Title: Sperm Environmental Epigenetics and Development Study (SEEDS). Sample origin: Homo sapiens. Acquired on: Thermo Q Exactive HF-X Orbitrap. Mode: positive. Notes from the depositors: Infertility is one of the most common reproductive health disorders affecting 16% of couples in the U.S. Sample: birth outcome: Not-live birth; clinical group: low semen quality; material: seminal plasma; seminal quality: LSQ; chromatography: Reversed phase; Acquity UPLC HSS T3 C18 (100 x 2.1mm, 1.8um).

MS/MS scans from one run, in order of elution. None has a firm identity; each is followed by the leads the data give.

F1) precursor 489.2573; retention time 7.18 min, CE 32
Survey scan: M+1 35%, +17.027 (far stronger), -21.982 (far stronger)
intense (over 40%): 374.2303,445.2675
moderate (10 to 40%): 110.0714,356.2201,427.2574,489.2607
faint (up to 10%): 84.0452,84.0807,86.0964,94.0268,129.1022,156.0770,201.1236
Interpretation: Neutral losses: CO2 to 445.2675. Low-mass fragments fit 110.0714 C5H8N3+. No confident formula. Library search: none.

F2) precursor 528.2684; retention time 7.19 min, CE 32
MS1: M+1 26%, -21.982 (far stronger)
intense (over 40%): 528.2685 [C26H39N3NaO7+ (precursor)]
moderate (10 to 40%): 483.2472 [C25H36N2NaO6+]
faint (up to 10%): 70.0654 [C4H8N+],72.0808,84.0445 [C4H6NO+],84.0815 [C5H10N+],86.0963 [C5H12N+],110.0716 [C5H8N3+],129.1026,132.0556,178.0585,373.1980,424.2673,455.2492,466.2807,467.2518 [C25H36N2NaO5+],484.2557,510.2491,511.2379
Interpretation: Tentative composition C26H39N3NaO7+. (p = 0.51)

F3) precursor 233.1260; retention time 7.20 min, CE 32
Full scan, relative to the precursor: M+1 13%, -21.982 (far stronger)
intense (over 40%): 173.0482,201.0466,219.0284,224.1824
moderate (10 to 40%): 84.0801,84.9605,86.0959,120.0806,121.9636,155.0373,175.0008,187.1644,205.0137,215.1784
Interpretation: Low-mass fragments fit 120.0806 C8H10N+, 86.0959 C5H12N+. Often a marker: 120.0806 (phenylalanine immonium), 86.0959 (leucine or isoleucine immonium); isomers are possible. No confident formula. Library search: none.

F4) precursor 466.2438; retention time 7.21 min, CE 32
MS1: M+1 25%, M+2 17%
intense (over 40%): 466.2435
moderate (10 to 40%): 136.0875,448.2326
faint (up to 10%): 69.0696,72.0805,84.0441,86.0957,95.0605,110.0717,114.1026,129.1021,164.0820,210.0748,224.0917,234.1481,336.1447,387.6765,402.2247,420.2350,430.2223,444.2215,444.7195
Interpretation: Neutral losses: H2O to 448.2326, 2 H2O to 430.2223. Low-mass fragments fit 129.1021 C6H13N2O+, 114.1026 C5H12N3+, 110.0717 C5H8N3+, 95.0605 C5H7N2+, 84.0441 C4H6NO+, 72.0805 C4H10N+, 69.0696 C5H9+. Often a marker: 110.0717 (histidine immonium); isomers are possible. No confident formula. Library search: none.

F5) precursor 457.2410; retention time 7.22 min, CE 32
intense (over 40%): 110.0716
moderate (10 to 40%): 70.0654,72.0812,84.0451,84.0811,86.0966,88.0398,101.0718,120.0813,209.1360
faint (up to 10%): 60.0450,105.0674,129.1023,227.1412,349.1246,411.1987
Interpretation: Low-mass fragments fit 129.1023 C6H13N2O+, 120.0813 C8H10N+, 110.0716 C5H8N3+, 88.0398 C3H6NO2+, 86.0966 C5H12N+, 84.0811 C5H10N+, 84.0451 C4H6NO+, 72.0812 C4H10N+, 70.0654 C4H8N+, 60.0450 C2H6NO+. Often a marker: 120.0813 (phenylalanine immonium), 110.0716 (histidine immonium), 86.0966 (leucine or isoleucine immonium); isomers are possible. Candidate ion formulas, none certain: C19H33N6O7+ (score 0.25, explains 86%). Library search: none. The spectrum may be mixed.

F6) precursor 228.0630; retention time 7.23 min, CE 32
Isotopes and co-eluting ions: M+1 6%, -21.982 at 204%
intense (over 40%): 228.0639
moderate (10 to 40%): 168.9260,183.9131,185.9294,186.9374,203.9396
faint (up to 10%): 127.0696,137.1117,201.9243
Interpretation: Reads as inorganic or metal-containing ion. (p = 0.80)

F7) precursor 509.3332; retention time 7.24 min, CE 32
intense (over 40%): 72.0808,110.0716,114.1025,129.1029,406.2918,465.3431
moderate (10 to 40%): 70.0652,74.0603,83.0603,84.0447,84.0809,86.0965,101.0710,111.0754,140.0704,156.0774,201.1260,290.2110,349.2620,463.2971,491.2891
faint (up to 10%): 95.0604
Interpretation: Neutral losses: CO2 to 465.3431. Low-mass fragments fit 140.0704 C7H10NO2+, 129.1029 C6H13N2O+, 114.1025 C5H12N3+, 110.0716 C5H8N3+, 101.0710 C4H9N2O+, 95.0604 C5H7N2+, 86.0965 C5H12N+, 84.0809 C5H10N+, 84.0447 C4H6NO+, 83.0603 C4H7N2+, 74.0603 C3H8NO+, 72.0808 C4H10N+, 70.0652 C4H8N+. Often a marker: 110.0716 (histidine immonium), 86.0965 (leucine or isoleucine immonium), 84.0809 (lysine or pipecolate immonium); isomers are possible. Candidate ion formulas, none certain: C26H45N4O6+ (score 0.21, explains 88%). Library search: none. The spectrum may be mixed.

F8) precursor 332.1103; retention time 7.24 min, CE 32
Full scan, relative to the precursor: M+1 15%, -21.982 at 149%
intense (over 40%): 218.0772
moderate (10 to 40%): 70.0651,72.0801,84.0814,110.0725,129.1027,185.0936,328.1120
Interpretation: Low-mass fragments fit 129.1027 C6H13N2O+, 84.0814 C5H10N+, 70.0651 C4H8N+. Often a marker: 84.0814 (lysine or pipecolate immonium), 70.0651 (proline immonium); isomers are possible. No confident formula. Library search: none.

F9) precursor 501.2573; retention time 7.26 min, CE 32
intense (over 40%): 457.2674 [C24H38N2NaO5+]
moderate (10 to 40%): 86.0965 [C5H12N+],110.0715,439.2570 [C24H36N2NaO4+],501.2574 [C25H38N2NaO7+ (precursor)]
faint (up to 10%): 70.0652 [C4H8N+],84.0449 [C4H6NO+],84.0808 [C5H10N+],88.0393,120.0800,129.1023 [C6H13N2O+],201.0986,201.1273 [C14H17O+],215.1156 [C11H16N2NaO+],312.1808,315.1679 [C16H24N2NaO3+],327.1681,330.1900 [C14H29NNaO6+],341.1850
Interpretation: Tentative composition C25H38N2NaO7+. This ion alone may not settle the call. (p = 0.79) The spectrum may be mixed.

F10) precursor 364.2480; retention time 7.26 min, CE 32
intense (over 40%): 364.2487 [C21H34NO4+ (precursor)]
moderate (10 to 40%): 84.0444 [C4H6NO+],86.0964 [C5H12N+],122.0961 [C8H12N+],197.1282
faint (up to 10%): 84.0805 [C5H10N+],101.0708,108.0809 [C7H10N+],109.0887,110.0717,129.0657,132.1021 [C6H14NO2+],141.0663,169.1321,226.1196 [C12H18O4+•],235.1222,243.1344,254.1498,315.6636,323.1731,341.1835,346.2411
Interpretation: Tentative composition C21H34NO4+. (p = 0.51) The spectrum may be mixed.

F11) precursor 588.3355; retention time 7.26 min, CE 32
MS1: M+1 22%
intense (over 40%): 84.0445 [C4H6NO+],86.0964 [C5H12N+],110.0715 [C5H8N3+]
moderate (10 to 40%): 60.0446 [C2H6NO+],70.0653 [C4H8N+],84.0809 [C5H10N+],101.0711 [C4H9N2O+],105.0661 [C3H9N2O2+],120.0808 [C8H10N+],126.0542 [C6H8NO2+],129.1023 [C6H13N2O+],136.0773,156.0770 [C6H10N3O2+],201.1239 [C9H17N2O3+],216.0977 [C8H14N3O4+],344.1549,457.2388
faint (up to 10%): 72.0807 [C4H10N+],88.0391 [C3H6NO2+],132.1017 [C6H14NO2+],181.0613 [C8H9N2O3+],197.1300
Interpretation: Likely formula C25H45N7O9 ([M+H]+, ion C25H46N7O9+). Likely class: Carboxylic acids and derivatives. This scan alone may not settle the call. (p = 0.92)

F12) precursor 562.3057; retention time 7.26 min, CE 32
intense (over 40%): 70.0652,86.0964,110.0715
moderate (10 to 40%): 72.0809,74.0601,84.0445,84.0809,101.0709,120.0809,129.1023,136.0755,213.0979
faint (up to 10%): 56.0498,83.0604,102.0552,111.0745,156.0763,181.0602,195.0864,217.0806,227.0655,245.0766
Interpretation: Low-mass fragments fit 156.0763 C6H10N3O2+, 136.0755 C8H10NO+, 129.1023 C6H13N2O+, 120.0809 C8H10N+, 110.0715 C5H8N3+, 102.0552 C4H8NO2+, 101.0709 C4H9N2O+, 86.0964 C5H12N+, 84.0809 C5H10N+, 84.0445 C4H6NO+, 83.0604 C4H7N2+, 74.0601 C3H8NO+, 72.0809 C4H10N+, 70.0652 C4H8N+, 56.0498 C3H6N+. Often a marker: 136.0755 (tyrosine immonium), 120.0809 (phenylalanine immonium), 110.0715 (histidine immonium); isomers are possible. Candidate ion formulas, none certain: C28H44N5O5S+ (score 0.11, explains 94%). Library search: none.

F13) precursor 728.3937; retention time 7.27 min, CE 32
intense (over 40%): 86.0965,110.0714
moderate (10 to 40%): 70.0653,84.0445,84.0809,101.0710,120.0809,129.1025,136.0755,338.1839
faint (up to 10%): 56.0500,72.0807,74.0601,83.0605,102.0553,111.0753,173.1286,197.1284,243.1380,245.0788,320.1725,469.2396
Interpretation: Low-mass fragments fit 173.1286 C8H17N2O2+, 136.0755 C8H10NO+, 129.1025 C6H13N2O+, 120.0809 C8H10N+, 110.0714 C5H8N3+, 102.0553 C4H8NO2+, 101.0710 C4H9N2O+, 86.0965 C5H12N+, 84.0809 C5H10N+, 84.0445 C4H6NO+, 83.0605 C4H7N2+, 74.0601 C3H8NO+, 72.0807 C4H10N+, 70.0653 C4H8N+. Often a marker: 136.0755 (tyrosine immonium), 120.0809 (phenylalanine immonium), 110.0714 (histidine immonium); isomers are possible. Candidate ion formulas, none certain: C31H54N9O11+ (score 0.09, explains 97%). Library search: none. The spectrum may be mixed.

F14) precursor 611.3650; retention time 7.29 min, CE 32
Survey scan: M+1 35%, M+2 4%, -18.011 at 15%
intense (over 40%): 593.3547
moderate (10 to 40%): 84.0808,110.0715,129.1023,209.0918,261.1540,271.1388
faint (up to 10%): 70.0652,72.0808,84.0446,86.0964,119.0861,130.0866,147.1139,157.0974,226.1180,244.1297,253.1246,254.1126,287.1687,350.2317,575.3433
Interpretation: Neutral losses: H2O to 593.3547. Low-mass fragments fit 157.0974 C7H13N2O2+, 130.0866 C6H12NO2+, 129.1023 C6H13N2O+, 119.0861 C9H11+, 110.0715 C5H8N3+, 86.0964 C5H12N+, 84.0808 C5H10N+, 84.0446 C4H6NO+, 70.0652 C4H8N+. Often a marker: 84.0808 (lysine or pipecolate immonium); isomers are possible. No confident formula. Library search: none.

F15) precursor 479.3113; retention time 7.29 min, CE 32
intense (over 40%): 130.0502 [C5H8NO3+],143.0861 [C11H11+],185.0958 [C13H13O+],203.1052,350.2334 [C20H32NO4+],434.2834
moderate (10 to 40%): 69.0702 [C5H9+],84.0443 [C4H6NO+],101.0712 [C4H9N2O+],125.0957 [C8H13O+],157.1008 [C12H13+],206.0801,220.0956,234.1483 [C14H20NO2+],237.1224,238.0541,297.1854,315.1937,332.2220 [C20H30NO3+],363.2281 [C20H31N2O4+],461.2660,462.2441
Interpretation: Ion formula C26H43N2O6+; adduct and structure open. This scan alone may not settle the call. (p = 0.91) The spectrum may be mixed.

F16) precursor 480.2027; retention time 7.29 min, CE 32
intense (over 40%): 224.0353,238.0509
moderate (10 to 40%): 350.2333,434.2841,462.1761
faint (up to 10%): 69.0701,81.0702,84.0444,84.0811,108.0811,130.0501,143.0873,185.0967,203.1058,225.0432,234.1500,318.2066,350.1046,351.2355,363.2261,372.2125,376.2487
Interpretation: Low-mass fragments fit 130.0501 C5H8NO3+, 84.0811 C5H10N+, 84.0444 C4H6NO+, 81.0702 C6H9+, 69.0701 C5H9+. Candidate ion formulas, none certain: C22H35NNaO7S+ (score 0.37, explains 83%). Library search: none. The spectrum may be mixed.

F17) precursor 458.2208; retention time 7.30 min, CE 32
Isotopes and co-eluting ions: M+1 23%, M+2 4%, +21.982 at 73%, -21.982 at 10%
intense (over 40%): 422.1995 [C22H32NO5S+],440.2101 [C22H34NO6S+]
moderate (10 to 40%): 216.0690 [C9H14NO3S+],458.2207 [C22H36NO7S+ (precursor)]
faint (up to 10%): 69.0701,185.0959,202.0535 [C8H12NO3S+],226.0534,240.0694,242.0851,292.0996,310.1107 [C15H20NO4S+],338.1414,380.1506,404.1886 [C22H30NO4S+]
Interpretation: Tentative composition C22H36NO7S+. (p = 0.51)

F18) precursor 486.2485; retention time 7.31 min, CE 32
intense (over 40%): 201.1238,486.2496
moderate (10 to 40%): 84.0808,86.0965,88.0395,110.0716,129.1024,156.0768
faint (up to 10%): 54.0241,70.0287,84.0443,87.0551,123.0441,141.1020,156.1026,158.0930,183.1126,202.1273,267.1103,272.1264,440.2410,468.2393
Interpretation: Low-mass fragments fit 158.0930 C6H12N3O2+, 156.1026 C8H14NO2+, 156.0768 C6H10N3O2+, 141.1020 C7H13N2O+, 129.1024 C6H13N2O+, 123.0441 C7H7O2+, 110.0716 C5H8N3+, 88.0395 C3H6NO2+, 87.0551 C3H7N2O+, 86.0965 C5H12N+, 84.0808 C5H10N+, 84.0443 C4H6NO+, 70.0287 C3H4NO+. Often a marker: 110.0716 (histidine immonium), 86.0965 (leucine or isoleucine immonium), 84.0808 (lysine or pipecolate immonium); isomers are possible. No confident formula. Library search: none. The spectrum may be mixed.

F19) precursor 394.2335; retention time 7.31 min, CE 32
intense (over 40%): 136.0758 [C8H10NO+],138.0914 [C8H12NO+],152.1073 [C9H14NO+],235.1442 [C13H19N2O2+],278.1753 [C16H24NO3+],376.2493
moderate (10 to 40%): 72.0810 [C4H10N+],81.0700 [C6H9+],107.0733 [C7H9N+•],139.0991,150.0919 [C9H12NO+],151.0994 [C9H13NO+•],263.1391 [C14H19N2O3+],264.1595 [C15H22NO3+]
faint (up to 10%): 99.0808 [C6H11O+],108.0803 [C7H10N+],120.0817 [C8H10N+],137.0831,176.1067 [C11H14NO+],178.1236 [C11H16NO+],190.1231 [C12H16NO+],231.1707 [C11H23N2O3+]
Interpretation: Tentative composition C20H32N3O5+. The call may need more than this one scan. (p = 0.71) The spectrum may be mixed.
Chance of each structure for C20H31N3O5 [M+H]+: Leu-Val-Tyr, CC(C)CC(N)C(=O)NC(C(=O)NC(Cc1ccc(O)cc1)C(=O)O)C(C)C 26% | Ile-Val-Tyr, CCC(C)C(N)C(=O)NC(C(=O)NC(Cc1ccc(O)cc1)C(=O)O)C(C)C 8% | none of these 66%

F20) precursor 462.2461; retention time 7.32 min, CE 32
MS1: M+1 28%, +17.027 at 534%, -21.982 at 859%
intense (over 40%): 400.2459 [C22H35NNaO4+],432.2357 [C22H35NNaO6+],462.2458 [C23H37NNaO7+ (precursor)]
moderate (10 to 40%): 370.2354 [C21H33NNaO3+],382.2354 [C22H33NNaO3+],388.2461 [C21H35NNaO4+]
faint (up to 10%): 110.0713,165.0883,258.1469,375.2131,414.2296,418.2571 [C22H37NNaO5+]
Interpretation: Tentative composition C23H37NNaO7+. This ion alone may not settle the call. (p = 0.75)

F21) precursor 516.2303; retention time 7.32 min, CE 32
intense (over 40%): 72.0809 [C4H10N+],256.1293 [C11H18N3O4+]
moderate (10 to 40%): 110.0710 [C5H8N3+],212.1397 [C10H18N3O2+],233.1140 [C9H17N2O5+],239.1037 [C11H15N2O4+],240.1345 [C11H18N3O3+],284.1242 [C12H18N3O5+],472.3174
faint (up to 10%): 55.0546 [C4H7+],70.0652 [C4H8N+],86.0962,87.0553 [C3H7N2O+],113.0712 [C5H9N2O+],141.0662,152.0708 [C8H10NO2+],157.0606 [C6H9N2O3+],185.0568 [C7H9N2O4+],195.1136 [C10H15N2O2+],251.1404,355.1989 [C16H27N4O5+],383.1919
Interpretation: Tentative composition C21H34N5O10+. The call may need more than this one scan. (p = 0.55) The spectrum may be mixed.

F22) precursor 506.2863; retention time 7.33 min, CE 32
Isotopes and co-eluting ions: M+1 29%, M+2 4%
intense (over 40%): 488.2758 [C26H38N3O6+],506.2864 [C26H40N3O7+ (precursor)]
moderate (10 to 40%): 110.0714 [C5H8N3+],156.0769 [C6H10N3O2+],442.2707 [C25H36N3O4+]
faint (up to 10%): 69.0699,79.0543,81.0698 [C6H9+],85.0648,91.0546,93.0701,95.0606,105.0700 [C8H9+],112.0867,119.0859 [C9H11+],131.0859,136.0871 [C7H10N3+],145.1009,182.0926 [C8H12N3O2+],424.2564,425.2430,470.2657
Interpretation: Likely formula C26H39N3O7 ([M+H]+, ion C26H40N3O7+). (p = 0.80)
